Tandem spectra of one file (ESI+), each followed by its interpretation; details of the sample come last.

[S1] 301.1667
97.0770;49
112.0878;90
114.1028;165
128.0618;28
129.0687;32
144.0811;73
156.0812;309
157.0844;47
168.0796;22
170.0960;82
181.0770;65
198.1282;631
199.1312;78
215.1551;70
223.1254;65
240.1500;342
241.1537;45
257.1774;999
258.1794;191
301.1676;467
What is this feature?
Tentative composition C16H21N4O2+. Elutes at 2.8 min.
Peak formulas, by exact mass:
m/z 97.0770 C5H9N2+
m/z 112.0878 C5H10N3+
m/z 114.1028 C5H12N3+
m/z 144.0811 C10H10N+
m/z 156.0812 C11H10N+
m/z 170.0960 C12H12N+
m/z 181.0770 C12H9N2+
m/z 198.1282 C14H16N+
m/z 215.1551 C14H19N2+ (C2H2N2O2 lost)
m/z 240.1500 C15H18N3+ (CH3NO2 lost)
m/z 257.1774 C15H21N4+ (CO2 lost)
m/z 301.1676 precursor

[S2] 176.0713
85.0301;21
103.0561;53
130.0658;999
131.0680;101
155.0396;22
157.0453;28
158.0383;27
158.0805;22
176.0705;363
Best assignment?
Ion C10H10NO2+, likely [M+H]+ of C10H9NO2; structure open. This scan alone may not settle the call. Elutes at 2.8 min.
Peak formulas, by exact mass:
m/z 130.0658 C9H8N+ (CH2O2 lost)
m/z 176.0705 precursor
Ranked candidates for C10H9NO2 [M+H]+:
Indole-3-acetic acid, O=C(O)Cc1c[nH]c2ccccc12 (26%)
something else (74%)

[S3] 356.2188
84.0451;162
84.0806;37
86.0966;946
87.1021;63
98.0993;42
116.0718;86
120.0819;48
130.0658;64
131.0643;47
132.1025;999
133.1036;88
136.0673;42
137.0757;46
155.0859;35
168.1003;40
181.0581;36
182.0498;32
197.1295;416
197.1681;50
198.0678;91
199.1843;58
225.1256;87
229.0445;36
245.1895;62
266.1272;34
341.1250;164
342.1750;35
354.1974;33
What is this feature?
Ion C17H30N3O5+, likely [M+H]+ of C17H29N3O5; structure open. Elutes at 2.8 min.
Peak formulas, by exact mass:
m/z 84.0451 C4H6NO+
m/z 86.0966 C5H12N+
m/z 116.0718 C5H10NO2+
m/z 120.0819 C8H10N+
m/z 130.0658 C9H8N+
m/z 132.1025 C6H14NO2+
m/z 197.1295 C10H17N2O2+

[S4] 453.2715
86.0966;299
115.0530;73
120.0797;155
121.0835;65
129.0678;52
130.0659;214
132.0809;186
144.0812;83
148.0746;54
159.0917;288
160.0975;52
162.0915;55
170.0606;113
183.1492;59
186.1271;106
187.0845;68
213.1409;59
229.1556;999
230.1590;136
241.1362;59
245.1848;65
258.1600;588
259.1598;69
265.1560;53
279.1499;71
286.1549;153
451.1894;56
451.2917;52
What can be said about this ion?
Ion C22H37N4O6+, likely [M+H]+ of C22H36N4O6; structure open. Elutes at 2.8 min.
Peak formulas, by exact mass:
m/z 86.0966 C5H12N+
m/z 130.0659 C9H8N+
m/z 132.0809 C9H10N+
m/z 144.0812 C10H10N+
m/z 159.0917 C10H11N2+
m/z 162.0915 C10H12NO+
m/z 170.0606 C11H8NO+
m/z 183.1492 C10H19N2O+
m/z 186.1271 C13H16N+
m/z 229.1556 C11H21N2O3+
m/z 245.1848 C12H25N2O3+
m/z 258.1600 C15H20N3O+
m/z 265.1560 C14H21N2O3+

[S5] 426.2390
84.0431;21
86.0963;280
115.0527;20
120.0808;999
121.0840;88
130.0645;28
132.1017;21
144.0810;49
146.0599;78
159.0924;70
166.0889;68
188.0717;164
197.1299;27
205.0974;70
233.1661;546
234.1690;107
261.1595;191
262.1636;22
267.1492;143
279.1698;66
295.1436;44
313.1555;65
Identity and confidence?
Tentatively Leu-Phe-Phe, CC(C)CC(N)C(=O)NC(Cc1ccccc1)C(=O)NC(Cc1ccccc1)C(=O)O or a related isomer (C24H31N3O4, [M+H]+). Class: Polypeptides. Elutes at 2.9 min.
Peak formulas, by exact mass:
m/z 86.0963 C5H12N+
m/z 120.0808 C8H10N+
m/z 144.0810 C10H10N+
m/z 146.0599 C9H8NO+
m/z 159.0924 C10H11N2+
m/z 188.0717 C11H10NO2+
m/z 205.0974 C11H13N2O2+
m/z 233.1661 C14H21N2O+
m/z 261.1595 C15H21N2O2+
m/z 267.1492 C17H19N2O+
m/z 279.1698 C15H23N2O3+
m/z 295.1436 C18H19N2O2+
m/z 313.1555 C18H21N2O3+
Ranked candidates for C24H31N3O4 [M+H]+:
Phe-Leu-Phe, CC(C)CC(NC(=O)C(N)Cc1ccccc1)C(=O)NC(Cc1ccccc1)C(=O)O (25%)
Leu-Phe-Phe, CC(C)CC(N)C(=O)NC(Cc1ccccc1)C(=O)NC(Cc1ccccc1)C(=O)O (14%)
Phe-Phe-Leu, CC(C)CC(NC(=O)C(Cc1ccccc1)NC(=O)C(N)Cc1ccccc1)C(=O)O (4%)
Phe-Ile-Phe, CCC(C)C(NC(=O)C(N)Cc1ccccc1)C(=O)NC(Cc1ccccc1)C(=O)O (3%)
something else (54%)

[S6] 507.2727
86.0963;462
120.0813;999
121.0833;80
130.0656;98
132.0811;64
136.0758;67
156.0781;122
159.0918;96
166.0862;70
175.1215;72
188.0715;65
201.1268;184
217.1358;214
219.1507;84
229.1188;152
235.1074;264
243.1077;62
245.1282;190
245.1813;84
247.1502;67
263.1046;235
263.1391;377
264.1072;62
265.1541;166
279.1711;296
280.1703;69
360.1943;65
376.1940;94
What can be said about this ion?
Fragments with one fitting formula: 159.0918 C10H11N2+, 132.0811 C9H10N+, 130.0656 C9H8N+, 120.0813 C8H10N+, 86.0963 C5H12N+. Often a marker: 120.0813 (phenylalanine immonium), 86.0963 (leucine or isoleucine immonium); isomers are possible. Elutes at 2.9 min.

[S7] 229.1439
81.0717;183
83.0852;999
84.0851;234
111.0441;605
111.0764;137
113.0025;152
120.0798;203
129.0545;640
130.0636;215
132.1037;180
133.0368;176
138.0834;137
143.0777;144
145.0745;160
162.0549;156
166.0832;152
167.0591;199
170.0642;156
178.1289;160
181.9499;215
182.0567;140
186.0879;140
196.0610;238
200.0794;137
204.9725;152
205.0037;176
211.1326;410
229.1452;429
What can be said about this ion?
Precursor loses H2O to 211.1326, C6H10O4 to 83.0852. Fragments with one fitting formula: 83.0852 C6H11+. Elutes at 2.9 min.

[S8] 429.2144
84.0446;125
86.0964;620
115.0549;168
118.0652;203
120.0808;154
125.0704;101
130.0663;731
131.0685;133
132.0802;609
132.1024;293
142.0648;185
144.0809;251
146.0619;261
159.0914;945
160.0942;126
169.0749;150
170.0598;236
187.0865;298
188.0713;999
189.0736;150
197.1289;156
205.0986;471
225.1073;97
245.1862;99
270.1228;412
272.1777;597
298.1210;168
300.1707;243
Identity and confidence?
Ion C22H29N4O5+, likely [M+H]+ of C22H28N4O5; structure open. This scan alone may not settle the call. Elutes at 2.9 min.
Peak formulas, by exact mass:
m/z 84.0446 C4H6NO+
m/z 86.0964 C5H12N+
m/z 115.0549 C9H7+
m/z 118.0652 C8H8N+
m/z 120.0808 C8H10N+
m/z 125.0704 C6H9N2O+
m/z 130.0663 C9H8N+
m/z 132.0802 C9H10N+
m/z 132.1024 C6H14NO2+
m/z 142.0648 C10H8N+
m/z 144.0809 C10H10N+
m/z 159.0914 C10H11N2+
m/z 170.0598 C11H8NO+
m/z 187.0865 C11H11N2O+
m/z 188.0713 C11H10NO2+
m/z 197.1289 C10H17N2O2+
m/z 205.0986 C11H13N2O2+
m/z 270.1228 C15H16N3O2+
m/z 300.1707 C17H22N3O2+
Ranked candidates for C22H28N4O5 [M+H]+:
CC(C)CC(NC(=O)C(Cc1c[nH]c2ccccc12)NC(=O)C1CCC(=O)N1)C(=O)O (in silico) (8%)
CCC(C)C(NC(=O)C(Cc1c[nH]c2ccccc12)NC(=O)C1CCC(=O)N1)C(=O)O (in silico) (5%)
something else (87%)

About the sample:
Organism or sample type: Eggerthella lenta
Instrument: maXis
Preparation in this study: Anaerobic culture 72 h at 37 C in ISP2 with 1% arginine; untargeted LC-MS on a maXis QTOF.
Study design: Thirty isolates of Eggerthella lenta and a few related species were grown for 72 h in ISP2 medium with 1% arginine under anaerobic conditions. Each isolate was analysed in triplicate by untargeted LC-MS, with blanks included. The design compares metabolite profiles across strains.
Time: 72 h
Method: maXis
Medium: ISP2 with 1% arginine
Setting: anaerobic, 37 C
Strain: DSM11863
Title: UCSF E lenta cultures of 30 isolates
Repository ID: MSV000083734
